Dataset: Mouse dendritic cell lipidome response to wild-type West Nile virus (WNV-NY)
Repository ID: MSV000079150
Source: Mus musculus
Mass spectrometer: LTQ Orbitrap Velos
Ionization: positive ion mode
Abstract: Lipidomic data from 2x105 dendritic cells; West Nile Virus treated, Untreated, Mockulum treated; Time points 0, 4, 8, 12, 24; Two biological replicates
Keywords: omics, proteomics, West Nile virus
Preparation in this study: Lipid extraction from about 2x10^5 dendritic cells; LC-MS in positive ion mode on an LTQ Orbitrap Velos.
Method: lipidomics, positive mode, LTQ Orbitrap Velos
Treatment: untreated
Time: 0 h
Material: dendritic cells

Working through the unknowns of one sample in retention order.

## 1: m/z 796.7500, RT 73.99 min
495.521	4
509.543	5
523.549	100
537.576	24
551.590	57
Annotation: Tentative composition C49H98NO6+.

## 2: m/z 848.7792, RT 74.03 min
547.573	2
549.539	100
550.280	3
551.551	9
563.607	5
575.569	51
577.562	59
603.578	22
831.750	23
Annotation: Precursor loses NH3 to 831.750. Tentative composition C53H102NO6+. This scan alone may not settle the call.

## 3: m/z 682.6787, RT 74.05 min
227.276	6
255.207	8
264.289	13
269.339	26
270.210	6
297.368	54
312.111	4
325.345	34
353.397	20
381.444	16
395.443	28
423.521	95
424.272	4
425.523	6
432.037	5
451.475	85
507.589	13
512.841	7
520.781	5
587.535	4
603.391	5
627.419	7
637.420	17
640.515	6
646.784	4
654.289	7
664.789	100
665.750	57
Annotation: Tentative composition C43H88NO4+. This scan alone may not settle the call.

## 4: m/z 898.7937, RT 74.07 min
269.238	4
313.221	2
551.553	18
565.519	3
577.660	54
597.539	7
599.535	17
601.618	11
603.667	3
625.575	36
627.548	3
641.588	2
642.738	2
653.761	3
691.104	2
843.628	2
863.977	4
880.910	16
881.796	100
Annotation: Tentative composition C57H104NO6+. Class: Glycerolipids.

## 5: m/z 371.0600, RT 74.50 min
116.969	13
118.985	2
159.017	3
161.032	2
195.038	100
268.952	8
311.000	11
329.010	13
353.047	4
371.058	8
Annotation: Likely metal adduct ion. This scan alone may not settle the call.

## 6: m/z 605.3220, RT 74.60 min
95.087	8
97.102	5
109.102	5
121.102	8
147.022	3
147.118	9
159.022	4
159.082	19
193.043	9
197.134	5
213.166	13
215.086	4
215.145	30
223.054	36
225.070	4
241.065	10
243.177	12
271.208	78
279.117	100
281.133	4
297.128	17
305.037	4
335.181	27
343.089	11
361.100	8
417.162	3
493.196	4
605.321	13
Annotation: Likely Bis (2,4-di-tert-butylphenyl) pentaerythritol diphosphite, CC(C)(C)c1ccc(OP2OCC3(CO2)COP(Oc2ccc(C(C)(C)C)cc2C(C)(C)C)OC3)c(C(C)(C)C)c1 or a close isomer (C33H50O6P2, [M+H]+). Class: Benzene and substituted derivatives.
Ranked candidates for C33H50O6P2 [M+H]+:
  Bis (2,4-di-tert-butylphenyl) pentaerythritol diphosphite, CC(C)(C)c1ccc(OP2OCC3(CO2)COP(Oc2ccc(C(C)(C)C)cc2C(C)(C)C)OC3)c(C(C)(C)C)c1: 38%
  something else: 62%

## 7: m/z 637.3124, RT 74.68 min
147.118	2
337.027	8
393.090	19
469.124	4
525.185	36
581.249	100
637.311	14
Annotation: Precursor loses C4H8 to 581.249. Formula candidates: C29H49O15+, score 0.41. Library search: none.

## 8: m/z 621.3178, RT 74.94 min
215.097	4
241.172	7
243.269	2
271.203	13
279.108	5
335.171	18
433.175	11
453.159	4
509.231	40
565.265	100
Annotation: Ion formula C33H51O7P2+; adduct and structure open. This scan alone may not settle the call.

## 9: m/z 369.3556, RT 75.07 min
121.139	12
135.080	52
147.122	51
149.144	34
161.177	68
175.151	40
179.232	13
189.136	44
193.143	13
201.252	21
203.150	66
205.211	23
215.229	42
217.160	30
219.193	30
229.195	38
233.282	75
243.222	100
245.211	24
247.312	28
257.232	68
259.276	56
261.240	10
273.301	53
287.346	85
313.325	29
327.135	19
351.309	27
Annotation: Ion formula C27H45+; adduct and structure open. This scan alone may not settle the call. Some main peaks are unassigned, so the spectrum may be mixed.

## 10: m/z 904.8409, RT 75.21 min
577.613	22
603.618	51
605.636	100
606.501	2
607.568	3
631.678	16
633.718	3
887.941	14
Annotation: Ion formula C57H110NO6+; adduct and structure open. This scan alone may not settle the call.

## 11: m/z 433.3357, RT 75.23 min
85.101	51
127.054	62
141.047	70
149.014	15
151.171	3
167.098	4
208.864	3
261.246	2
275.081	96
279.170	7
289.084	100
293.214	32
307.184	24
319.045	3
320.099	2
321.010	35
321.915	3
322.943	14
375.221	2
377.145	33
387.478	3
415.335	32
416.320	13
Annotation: Tentative composition C27H45O4+. This scan alone may not settle the call. Some main peaks are unassigned, so the spectrum may be mixed.

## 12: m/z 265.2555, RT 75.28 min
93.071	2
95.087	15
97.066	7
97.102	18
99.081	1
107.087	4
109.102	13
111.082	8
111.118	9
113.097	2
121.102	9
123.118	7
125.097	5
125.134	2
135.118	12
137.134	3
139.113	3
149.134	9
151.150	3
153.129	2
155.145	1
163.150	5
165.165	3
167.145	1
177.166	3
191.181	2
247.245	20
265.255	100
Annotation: Precursor loses H2O to 247.245. Ion formula C18H33O+; adduct and structure open. Class: Fatty Acyls.

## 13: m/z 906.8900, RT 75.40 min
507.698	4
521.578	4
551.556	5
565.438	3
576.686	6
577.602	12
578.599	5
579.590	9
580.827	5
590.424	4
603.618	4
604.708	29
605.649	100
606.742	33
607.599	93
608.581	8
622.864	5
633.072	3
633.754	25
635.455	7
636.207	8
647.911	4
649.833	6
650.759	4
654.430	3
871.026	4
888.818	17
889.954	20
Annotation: Tentative composition C58H116NO5+.

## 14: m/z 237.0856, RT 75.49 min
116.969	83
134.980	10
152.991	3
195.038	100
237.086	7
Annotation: Likely calcium adduct ion: CaC8H21O3S+.

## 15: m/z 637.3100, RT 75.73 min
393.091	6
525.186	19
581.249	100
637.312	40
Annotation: Precursor loses C4H8 to 581.249. Formula candidates: C29H49O15+, score 0.35. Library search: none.

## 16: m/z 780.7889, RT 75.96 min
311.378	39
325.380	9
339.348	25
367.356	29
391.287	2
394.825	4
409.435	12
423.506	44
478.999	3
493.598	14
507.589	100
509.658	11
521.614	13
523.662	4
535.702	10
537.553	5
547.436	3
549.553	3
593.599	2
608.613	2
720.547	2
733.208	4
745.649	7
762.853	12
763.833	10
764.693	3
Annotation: Tentative composition C50H102NO4+. This scan alone may not settle the call.

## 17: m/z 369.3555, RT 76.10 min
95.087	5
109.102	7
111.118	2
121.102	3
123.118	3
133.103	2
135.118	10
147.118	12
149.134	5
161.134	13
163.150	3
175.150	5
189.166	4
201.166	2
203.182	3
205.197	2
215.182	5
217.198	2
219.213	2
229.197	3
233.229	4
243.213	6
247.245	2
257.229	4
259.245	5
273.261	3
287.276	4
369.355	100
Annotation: Tentatively 5beta-cholestane-3alpha,7alpha-diol, CC(C)CCCC(C)C1CCC2C3C(O)CC4CC(O)CCC4(C)C3CCC12C or a related isomer (C27H48O2, [M+H-2H2O]+). Class: Steroids and steroid derivatives.
Ranked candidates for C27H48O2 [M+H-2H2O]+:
  5-beta-cholestan-3-beta,6-beta-diol, CC(C)CCCC(C)C1CCC2C3CC(O)C4CC(O)CCC4(C)C3CCC12C: 13%
  CC(C)CCCC(C)C1CCC2C3CCC4CC(O)CC(O)C4(C)C3CCC12C: 6%
  5beta-cholestane-3alpha,7alpha-diol, CC(C)CCCC(C)C1CCC2C3C(O)CC4CC(O)CCC4(C)C3CCC12C: 5%
  5alpha-Hydroxycholesterol, CC(C)CCCC(C)C1CCC2C3CCC4(O)CC(O)CCC4(C)C3CCC12C: 5%
  something else: 71%

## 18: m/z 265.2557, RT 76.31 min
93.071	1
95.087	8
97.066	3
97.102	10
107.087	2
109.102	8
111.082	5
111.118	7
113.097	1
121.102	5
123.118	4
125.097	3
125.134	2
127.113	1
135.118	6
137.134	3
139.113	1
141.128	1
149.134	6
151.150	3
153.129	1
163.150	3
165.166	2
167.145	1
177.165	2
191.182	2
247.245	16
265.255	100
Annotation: Precursor loses H2O to 247.245. Ion formula C18H33O+; adduct and structure open. Class: Fatty Acyls.

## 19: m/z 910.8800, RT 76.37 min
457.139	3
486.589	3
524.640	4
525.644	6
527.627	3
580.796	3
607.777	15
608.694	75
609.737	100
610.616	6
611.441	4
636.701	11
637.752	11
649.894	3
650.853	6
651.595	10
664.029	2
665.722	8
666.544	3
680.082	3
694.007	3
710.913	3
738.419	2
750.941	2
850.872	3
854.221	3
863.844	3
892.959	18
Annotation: Tentative composition C57H114NO6+. What was isolated is the M+2 isotope of that ion.
